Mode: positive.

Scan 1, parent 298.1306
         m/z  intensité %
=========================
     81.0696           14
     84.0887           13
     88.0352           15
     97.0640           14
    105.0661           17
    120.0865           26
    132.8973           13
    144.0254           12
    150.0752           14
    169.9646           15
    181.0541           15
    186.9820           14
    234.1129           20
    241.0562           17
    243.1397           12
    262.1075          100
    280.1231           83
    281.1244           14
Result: Composition C14H20NO6+; not identified further. This scan alone may not settle the call. Observed at 98 s.

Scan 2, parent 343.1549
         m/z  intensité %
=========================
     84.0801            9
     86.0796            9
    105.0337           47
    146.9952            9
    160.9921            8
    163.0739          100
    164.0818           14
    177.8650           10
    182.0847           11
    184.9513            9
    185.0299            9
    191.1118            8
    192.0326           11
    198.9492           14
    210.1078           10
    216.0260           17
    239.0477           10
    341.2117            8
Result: Composition C20H23O5+; not identified further. Observed at 99 s.

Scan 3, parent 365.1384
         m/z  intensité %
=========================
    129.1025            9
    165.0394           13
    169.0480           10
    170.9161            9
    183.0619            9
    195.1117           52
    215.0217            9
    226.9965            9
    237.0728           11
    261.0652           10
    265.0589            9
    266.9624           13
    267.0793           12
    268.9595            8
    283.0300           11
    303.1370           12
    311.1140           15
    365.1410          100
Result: Low-mass fragments fit 129.1025 C6H13N2O+. Observed at 100 s.

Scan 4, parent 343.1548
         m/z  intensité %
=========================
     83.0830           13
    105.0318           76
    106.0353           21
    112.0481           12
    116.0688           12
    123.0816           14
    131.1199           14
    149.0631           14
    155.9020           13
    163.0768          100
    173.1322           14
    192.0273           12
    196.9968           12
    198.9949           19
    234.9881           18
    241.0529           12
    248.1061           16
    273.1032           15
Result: [M+H]+ of C20H22O5; probably Di(propylene glycol) dibenzoate, CC(COCC(C)OC(=O)c1ccccc1)OC(=O)c1ccccc1 or a near isomer. Much of the strong signal is not assigned to this ion. Observed at 101 s.

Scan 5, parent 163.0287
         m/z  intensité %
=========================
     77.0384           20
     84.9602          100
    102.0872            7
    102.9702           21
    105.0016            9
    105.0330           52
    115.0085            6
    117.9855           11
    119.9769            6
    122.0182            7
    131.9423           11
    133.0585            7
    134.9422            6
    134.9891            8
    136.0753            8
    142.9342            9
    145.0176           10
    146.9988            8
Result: Reads as inorganic or metal-containing ion. Observed at 103 s.

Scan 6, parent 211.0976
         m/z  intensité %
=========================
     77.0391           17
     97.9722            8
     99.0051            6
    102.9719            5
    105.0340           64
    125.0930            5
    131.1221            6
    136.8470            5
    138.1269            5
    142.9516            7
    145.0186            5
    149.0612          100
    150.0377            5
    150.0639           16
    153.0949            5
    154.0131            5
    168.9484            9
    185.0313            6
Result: Composition C11H15O4+; not identified further. This scan alone may not settle the call. Observed at 105 s.

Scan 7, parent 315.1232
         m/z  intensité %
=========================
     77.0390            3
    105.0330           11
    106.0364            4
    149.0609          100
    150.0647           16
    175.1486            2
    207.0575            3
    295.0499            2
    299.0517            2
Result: Tentatively Diethylene glycol dibenzoate, O=C(OCCOCCOC(=O)c1ccccc1)c1ccccc1 or a related isomer (C18H18O5, [M+H]+). This scan alone may not settle the call. Observed at 106 s.
Assigned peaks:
105.0330 C7H5O+
149.0609 C9H9O2+ (C9H10O3 lost)
Ranked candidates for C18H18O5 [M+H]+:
Diethylene glycol dibenzoate, O=C(OCCOCCOC(=O)c1ccccc1)c1ccccc1: 0.39
2-[2-(2-benzoyloxyethoxy)ethyl]benzoic acid, O=C(OCCOCCc1ccccc1C(=O)O)c1ccccc1: 0.03
not listed: 0.58

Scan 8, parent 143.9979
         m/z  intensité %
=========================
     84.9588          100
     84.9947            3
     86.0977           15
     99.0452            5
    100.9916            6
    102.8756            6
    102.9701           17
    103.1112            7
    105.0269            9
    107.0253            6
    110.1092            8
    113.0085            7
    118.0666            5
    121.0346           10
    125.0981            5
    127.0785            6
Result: Reads as inorganic or metal-containing ion. Observed at 108 s.

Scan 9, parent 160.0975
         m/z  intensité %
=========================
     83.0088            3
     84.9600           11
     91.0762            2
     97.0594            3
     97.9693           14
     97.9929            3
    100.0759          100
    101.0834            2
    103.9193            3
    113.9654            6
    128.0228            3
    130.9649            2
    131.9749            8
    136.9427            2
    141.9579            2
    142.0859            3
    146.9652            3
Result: Ion formula probably C7H14NO3+. The call may need more than this one scan. Observed at 108 s.
Assigned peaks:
100.0759 C5H10NO+ (C2H4O2 lost)
Ranked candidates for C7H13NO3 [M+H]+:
C2:0 N-Acyl 5-aminovaleric acid, CC(=O)NCCCCC(=O)O: 0.18
not listed: 0.82

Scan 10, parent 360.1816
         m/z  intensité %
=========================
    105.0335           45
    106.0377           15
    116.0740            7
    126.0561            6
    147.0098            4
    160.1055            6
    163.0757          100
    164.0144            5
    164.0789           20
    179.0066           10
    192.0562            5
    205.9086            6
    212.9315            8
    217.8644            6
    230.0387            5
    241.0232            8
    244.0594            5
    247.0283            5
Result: Composition C20H26NO5+; not identified further. This scan alone may not settle the call. Observed at 109 s.
Assigned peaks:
105.0335 C7H5O+
126.0561 C6H8NO2+
163.0757 C10H11O2+ (C10H15NO3 lost)

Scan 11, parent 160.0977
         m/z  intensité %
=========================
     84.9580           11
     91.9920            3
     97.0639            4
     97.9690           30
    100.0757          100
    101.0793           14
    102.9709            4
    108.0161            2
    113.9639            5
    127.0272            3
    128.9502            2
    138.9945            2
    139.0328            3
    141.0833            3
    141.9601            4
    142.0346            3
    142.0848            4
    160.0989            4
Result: Ion formula probably C7H14NO3+. The call may need more than this one scan. Observed at 110 s.
Assigned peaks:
100.0757 C5H10NO+ (C2H4O2 lost)
160.0989 precursor
Ranked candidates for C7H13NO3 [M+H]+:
C2:0 N-Acyl 5-aminovaleric acid, CC(=O)NCCCCC(=O)O: 0.14
not listed: 0.86

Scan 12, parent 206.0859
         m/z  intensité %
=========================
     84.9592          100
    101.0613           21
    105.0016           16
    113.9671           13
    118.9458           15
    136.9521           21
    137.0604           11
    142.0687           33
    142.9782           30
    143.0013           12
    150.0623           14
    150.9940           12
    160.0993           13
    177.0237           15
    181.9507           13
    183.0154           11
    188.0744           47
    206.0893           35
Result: Mass differences fit H2O to 188.0744, CH2O2 + H2O to 142.0687. Observed at 110 s.

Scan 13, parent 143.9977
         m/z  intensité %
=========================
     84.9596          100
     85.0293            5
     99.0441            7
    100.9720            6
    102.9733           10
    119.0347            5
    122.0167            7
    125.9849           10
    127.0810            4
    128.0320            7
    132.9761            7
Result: Likely calcium adduct ion: CaC3H6NO3+. Observed at 111 s.

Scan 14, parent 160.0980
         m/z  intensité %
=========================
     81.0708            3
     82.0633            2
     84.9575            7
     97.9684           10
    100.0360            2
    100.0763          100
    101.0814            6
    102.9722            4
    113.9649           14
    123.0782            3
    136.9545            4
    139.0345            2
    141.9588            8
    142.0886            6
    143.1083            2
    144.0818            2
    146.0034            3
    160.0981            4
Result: Tentative formulas, best first: C7H14NO3+ (21% of fragment height). Mass differences fit C2H4O2 to 100.0763. Low-mass fragments fit 100.0763 C5H10NO+. Observed at 111 s.

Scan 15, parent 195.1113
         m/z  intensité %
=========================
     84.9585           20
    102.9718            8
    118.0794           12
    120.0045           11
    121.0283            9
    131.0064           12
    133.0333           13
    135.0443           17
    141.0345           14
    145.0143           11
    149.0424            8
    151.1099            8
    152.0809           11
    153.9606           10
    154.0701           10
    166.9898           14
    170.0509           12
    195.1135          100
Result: Not annotated. Observed at 111 s.

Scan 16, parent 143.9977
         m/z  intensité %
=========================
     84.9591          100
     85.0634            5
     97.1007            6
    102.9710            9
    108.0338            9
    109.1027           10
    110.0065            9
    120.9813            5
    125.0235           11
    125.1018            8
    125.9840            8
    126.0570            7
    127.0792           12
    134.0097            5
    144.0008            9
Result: Likely calcium adduct ion: CaC3H6NO3+. Observed at 112 s.

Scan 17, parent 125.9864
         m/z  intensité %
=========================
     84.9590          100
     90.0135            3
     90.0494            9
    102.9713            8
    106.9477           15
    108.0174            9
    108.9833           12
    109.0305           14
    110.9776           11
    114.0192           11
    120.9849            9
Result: Reads as inorganic or metal-containing ion. Observed at 113 s.

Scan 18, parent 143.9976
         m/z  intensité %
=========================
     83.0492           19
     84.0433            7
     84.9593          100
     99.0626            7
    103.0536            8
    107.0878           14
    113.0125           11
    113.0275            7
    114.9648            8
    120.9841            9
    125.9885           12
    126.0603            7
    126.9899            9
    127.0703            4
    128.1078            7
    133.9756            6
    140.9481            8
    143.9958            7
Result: Likely calcium adduct ion: CaC3H6NO3+. This scan alone may not settle the call. Observed at 113 s.

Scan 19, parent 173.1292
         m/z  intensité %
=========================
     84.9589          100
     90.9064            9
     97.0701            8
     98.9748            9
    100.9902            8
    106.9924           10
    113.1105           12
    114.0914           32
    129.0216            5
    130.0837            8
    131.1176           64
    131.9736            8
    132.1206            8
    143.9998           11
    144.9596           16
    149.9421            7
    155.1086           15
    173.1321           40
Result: Likely formula C8H16N2O2 ([M+H]+, ion C8H17N2O2+). Much of the strong signal is not assigned to this ion. Observed at 113 s.

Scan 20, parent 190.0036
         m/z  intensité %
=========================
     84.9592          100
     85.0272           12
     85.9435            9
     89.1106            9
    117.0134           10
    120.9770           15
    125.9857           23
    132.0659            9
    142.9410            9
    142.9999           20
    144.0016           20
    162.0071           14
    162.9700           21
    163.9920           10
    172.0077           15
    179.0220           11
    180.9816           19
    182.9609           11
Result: Reads as inorganic or metal-containing ion. This scan alone may not settle the call. Observed at 114 s.

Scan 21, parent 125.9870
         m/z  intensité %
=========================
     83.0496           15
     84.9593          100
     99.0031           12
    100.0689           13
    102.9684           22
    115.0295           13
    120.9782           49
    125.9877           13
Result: Reads as inorganic or metal-containing ion. Observed at 116 s.

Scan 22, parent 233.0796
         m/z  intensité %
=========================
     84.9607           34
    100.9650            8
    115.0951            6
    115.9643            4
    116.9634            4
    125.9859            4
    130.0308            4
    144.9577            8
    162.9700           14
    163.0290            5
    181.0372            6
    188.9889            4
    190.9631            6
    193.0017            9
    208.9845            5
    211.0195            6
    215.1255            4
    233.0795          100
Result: Ion formula probably C11H14NaO4+. This ion alone may not settle the call. Observed at 117 s.

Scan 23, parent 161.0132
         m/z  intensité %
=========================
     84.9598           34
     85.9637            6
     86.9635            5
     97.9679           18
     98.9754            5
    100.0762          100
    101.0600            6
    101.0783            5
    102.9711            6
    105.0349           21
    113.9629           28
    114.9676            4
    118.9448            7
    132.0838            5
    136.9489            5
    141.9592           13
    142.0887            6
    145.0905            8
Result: Reads as inorganic or metal-containing ion. Observed at 117 s.

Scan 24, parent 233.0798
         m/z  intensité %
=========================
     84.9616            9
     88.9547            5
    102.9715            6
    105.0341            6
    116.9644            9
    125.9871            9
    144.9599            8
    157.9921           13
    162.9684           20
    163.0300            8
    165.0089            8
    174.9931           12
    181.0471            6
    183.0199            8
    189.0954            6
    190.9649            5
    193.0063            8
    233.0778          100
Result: Ion formula probably C11H14NaO4+. This ion alone may not settle the call. Observed at 118 s.

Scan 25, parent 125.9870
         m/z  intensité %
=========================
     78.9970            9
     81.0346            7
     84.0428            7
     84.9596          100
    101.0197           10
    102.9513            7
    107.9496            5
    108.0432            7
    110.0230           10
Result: Reads as inorganic or metal-containing ion. This scan alone may not settle the call. Observed at 118 s.

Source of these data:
Species: Homo sapiens
MS platform: maXis
Study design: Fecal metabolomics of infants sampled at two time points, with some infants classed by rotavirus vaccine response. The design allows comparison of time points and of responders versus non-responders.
Extract: ethanol extraction
Recent antibiotic use: <1 week
Material: stool
Clinical group: rotavirus vaccine responder
Title: CMI - UVA Fecal Metabolomics 10.11.2018
